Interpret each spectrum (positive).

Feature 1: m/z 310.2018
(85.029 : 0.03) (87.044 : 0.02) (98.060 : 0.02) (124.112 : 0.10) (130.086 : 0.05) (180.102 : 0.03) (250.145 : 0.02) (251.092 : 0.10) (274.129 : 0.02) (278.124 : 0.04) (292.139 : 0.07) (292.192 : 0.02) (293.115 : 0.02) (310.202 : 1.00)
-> Losses from the precursor: H2O to 292.192. By mass alone: 130.086 C6H12NO2+, 124.112 C8H14N+, 98.060 C5H8NO+, 87.044 C4H7O2+, 85.029 C4H5O2+. Retention 0.7 min.

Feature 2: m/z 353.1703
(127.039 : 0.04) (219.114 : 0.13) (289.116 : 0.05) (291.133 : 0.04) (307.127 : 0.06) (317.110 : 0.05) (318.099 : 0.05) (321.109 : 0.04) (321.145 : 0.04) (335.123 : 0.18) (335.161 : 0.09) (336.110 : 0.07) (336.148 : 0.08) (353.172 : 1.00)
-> Losses from the precursor: H2O to 335.161, CH4O to 321.145. By mass alone: 127.039 C6H7O3+. Retention 3.0 min.

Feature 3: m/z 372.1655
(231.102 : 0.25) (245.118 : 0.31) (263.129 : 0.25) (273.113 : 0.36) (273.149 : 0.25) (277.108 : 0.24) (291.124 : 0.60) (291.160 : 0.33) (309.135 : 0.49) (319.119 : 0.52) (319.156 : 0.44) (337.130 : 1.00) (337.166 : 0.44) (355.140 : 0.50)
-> Ion C17H26NO8+, likely [M+NH4]+ of C17H22O8; structure open. Retention 4.8 min.

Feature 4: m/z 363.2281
(95.086 : 0.19)(C7H11+) (105.070 : 1.00)(C8H9+) (109.101 : 0.28)(C8H13+) (118.050 : 0.13)(C4H8NO3+) (119.086 : 0.60)(C9H11+) (145.101 : 0.17)(C11H13+) (169.101 : 0.13)(C13H13+) (201.164 : 0.24)(C15H21+) (211.148 : 0.18)(C16H19+) (229.159 : 0.45)(C16H21O+) (246.186 : 0.72)(C16H24NO+) (299.166 : 0.10) (345.171 : 0.14) (363.229 : 0.21)(C20H31N2O4+ (precursor))
-> Ion C20H31N2O4+, likely [M+H]+ of C20H30N2O4; structure open. Retention 6.1 min.

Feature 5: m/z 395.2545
(95.086 : 0.19)(C7H11+) (105.070 : 0.98)(C8H9+) (109.101 : 0.31)(C8H13+) (118.050 : 0.12)(C4H8NO3+) (119.086 : 0.66)(C9H11+) (145.101 : 0.16)(C11H13+) (169.101 : 0.11)(C13H13+) (201.164 : 0.25)(C15H21+) (211.148 : 0.18)(C16H19+) (229.159 : 0.45)(C16H21O+) (246.186 : 1.00)(C16H24NO+) (360.150 : 0.11) (377.156 : 0.11) (378.157 : 0.13)
-> Ion formula probably C21H35N2O5+. This ion alone may not settle the call. Retention 6.1 min.

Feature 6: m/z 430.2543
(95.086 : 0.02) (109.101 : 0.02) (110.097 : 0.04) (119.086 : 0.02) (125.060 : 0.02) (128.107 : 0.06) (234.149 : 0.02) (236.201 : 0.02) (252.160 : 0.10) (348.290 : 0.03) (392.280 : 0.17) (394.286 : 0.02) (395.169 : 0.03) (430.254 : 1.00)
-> By mass alone: 128.107 C7H14NO+, 125.060 C7H9O2+, 119.086 C9H11+, 110.097 C7H12N+, 109.101 C8H13+, 95.086 C7H11+. Retention 6.5 min.

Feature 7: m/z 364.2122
(255.138 : 0.21)(C17H19O2+) (269.153 : 0.16) (283.133 : 0.31)(C18H19O3+) (283.169 : 0.37)(C19H23O2+) (301.144 : 0.47)(C18H21O4+) (301.180 : 0.29)(C19H25O3+) (311.128 : 0.17) (311.164 : 0.37)(C20H23O3+) (329.139 : 0.69) (329.175 : 0.84)(C20H25O4+) (346.169 : 0.19) (347.149 : 1.00) (347.186 : 0.87)(C20H27O5+) (364.214 : 0.22)(C20H30NO5+ (precursor))
-> Ion C20H30NO5+, likely [M+NH4]+ of C20H26O5; structure open. Retention 6.7 min.

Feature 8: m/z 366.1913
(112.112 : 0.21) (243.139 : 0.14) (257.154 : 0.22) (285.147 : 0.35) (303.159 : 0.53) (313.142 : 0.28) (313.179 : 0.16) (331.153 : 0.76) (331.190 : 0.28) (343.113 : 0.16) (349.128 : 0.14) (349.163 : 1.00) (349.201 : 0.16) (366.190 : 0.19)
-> The ion is C19H28NO6+. A better scan would help confirm this. Retention 6.7 min.

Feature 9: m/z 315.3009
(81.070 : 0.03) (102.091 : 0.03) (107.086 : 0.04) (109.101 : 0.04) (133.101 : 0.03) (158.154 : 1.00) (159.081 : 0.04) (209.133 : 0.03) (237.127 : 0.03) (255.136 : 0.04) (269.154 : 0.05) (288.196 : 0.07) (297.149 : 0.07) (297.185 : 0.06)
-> Possibly a dimer of the ion at 158.154. By mass alone: 158.154 C9H20NO+. Candidate ion formulas, none certain: C18H39N2O2+ (64% of fragment height). Retention 8.0 min.

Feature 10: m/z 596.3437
(81.070 : 0.21)(C6H9+) (93.070 : 0.28)(C7H9+) (95.086 : 0.36)(C7H11+) (99.044 : 0.25)(C5H7O2+) (121.101 : 0.45)(C9H13+) (126.055 : 0.22)(C6H8NO2+) (128.034 : 0.23)(C5H6NO3+) (135.117 : 0.27)(C10H15+) (163.112 : 0.48)(C11H15O+) (182.154 : 0.50)(C11H20NO+) (264.160 : 0.30)(C15H22NO3+) (265.143 : 0.38)(C15H21O4+) (282.170 : 0.84)(C15H24NO4+) (578.333 : 1.00)(C31H48NO9+)
-> Ion C31H50NO10+, likely [M+H]+ of C31H49NO10; structure open. Retention 8.3 min.

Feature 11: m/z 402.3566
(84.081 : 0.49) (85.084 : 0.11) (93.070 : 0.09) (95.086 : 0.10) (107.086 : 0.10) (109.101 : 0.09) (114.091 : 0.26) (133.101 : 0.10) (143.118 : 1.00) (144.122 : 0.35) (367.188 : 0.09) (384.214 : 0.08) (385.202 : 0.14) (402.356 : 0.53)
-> By mass alone: 143.118 C7H15N2O+, 133.101 C10H13+, 114.091 C6H12NO+, 109.101 C8H13+, 107.086 C8H11+, 95.086 C7H11+, 93.070 C7H9+, 84.081 C5H10N+. Retention 8.9 min.

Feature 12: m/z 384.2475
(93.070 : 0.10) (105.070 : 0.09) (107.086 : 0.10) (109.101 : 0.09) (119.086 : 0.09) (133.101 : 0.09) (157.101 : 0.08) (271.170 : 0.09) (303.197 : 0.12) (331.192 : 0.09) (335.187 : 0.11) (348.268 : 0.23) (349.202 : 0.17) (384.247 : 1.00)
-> By mass alone: 157.101 C12H13+, 133.101 C10H13+, 119.086 C9H11+, 109.101 C8H13+, 107.086 C8H11+, 105.070 C8H9+, 93.070 C7H9+. Retention 9.0 min.

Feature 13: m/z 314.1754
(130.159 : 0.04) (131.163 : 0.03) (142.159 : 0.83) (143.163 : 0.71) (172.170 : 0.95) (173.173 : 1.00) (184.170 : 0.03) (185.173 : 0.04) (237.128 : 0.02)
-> By mass alone: 172.170 C10H22NO+, 142.159 C9H20N+. Retention 9.1 min.

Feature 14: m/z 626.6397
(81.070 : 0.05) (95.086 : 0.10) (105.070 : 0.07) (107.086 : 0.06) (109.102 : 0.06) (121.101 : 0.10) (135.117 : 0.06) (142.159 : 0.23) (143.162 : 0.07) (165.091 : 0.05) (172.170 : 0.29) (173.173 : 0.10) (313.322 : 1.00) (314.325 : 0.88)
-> By mass alone: 172.170 C10H22NO+, 142.159 C9H20N+, 135.117 C10H15+, 121.101 C9H13+, 109.102 C8H13+, 107.086 C8H11+, 105.070 C8H9+, 95.086 C7H11+, 81.070 C6H9+. Retention 9.1 min.

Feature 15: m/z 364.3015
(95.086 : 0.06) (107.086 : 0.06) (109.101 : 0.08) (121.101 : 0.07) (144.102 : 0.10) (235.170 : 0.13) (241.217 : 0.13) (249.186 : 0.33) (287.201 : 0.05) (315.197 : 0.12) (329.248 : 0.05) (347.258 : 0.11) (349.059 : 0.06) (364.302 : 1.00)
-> By mass alone: 144.102 C7H14NO2+, 121.101 C9H13+, 109.101 C8H13+, 107.086 C8H11+, 95.086 C7H11+. Retention 10.5 min.

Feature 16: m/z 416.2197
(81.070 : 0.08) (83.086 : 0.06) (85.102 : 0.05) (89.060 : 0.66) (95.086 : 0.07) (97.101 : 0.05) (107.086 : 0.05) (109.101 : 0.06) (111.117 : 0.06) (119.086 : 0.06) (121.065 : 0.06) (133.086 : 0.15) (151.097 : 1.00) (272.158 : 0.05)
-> Candidate ion formulas, none certain: C20H35NO6P+ (90% of fragment height). The first would be C20H34NO6P as [M+H]+. If C20H35NO6P+: peaks explained: 133.086 C6H13O3+, 121.065 C8H9O+, 119.086 C9H11+, 111.117 C8H15+, 109.101 C8H13+, 107.086 C8H11+, 97.101 C7H13+, 95.086 C7H11+, 89.060 C4H9O2+, 85.102 C6H13+, 83.086 C6H11+, 81.070 C6H9+. Retention 10.6 min.

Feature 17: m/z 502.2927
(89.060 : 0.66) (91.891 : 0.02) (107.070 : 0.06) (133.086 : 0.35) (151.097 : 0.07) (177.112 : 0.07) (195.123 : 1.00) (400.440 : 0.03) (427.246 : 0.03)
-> Candidate ion formulas, none certain: C25H45NO7P+ (87% of fragment height). The first would be C25H44NO7P as [M+H]+. If C25H45NO7P+: fragment formulas: 151.097 C6H15O4+, 107.070 C4H11O3+. Retention 11.1 min.

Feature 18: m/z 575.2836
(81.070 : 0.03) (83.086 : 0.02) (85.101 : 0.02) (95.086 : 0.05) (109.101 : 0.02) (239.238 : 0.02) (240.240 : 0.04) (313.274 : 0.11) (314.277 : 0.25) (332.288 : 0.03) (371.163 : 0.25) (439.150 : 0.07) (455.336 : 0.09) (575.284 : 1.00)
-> By mass alone: 109.101 C8H13+, 95.086 C7H11+, 85.101 C6H13+, 83.086 C6H11+, 81.070 C6H9+. Retention 13.0 min.

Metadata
Source given for the study: Ocean Environmental Samples
Mass spectrometer: Q Exactive
Method: Q Exactive LC-MS
Dataset: 220420 PlumesBlooms EnvMetabOrbi
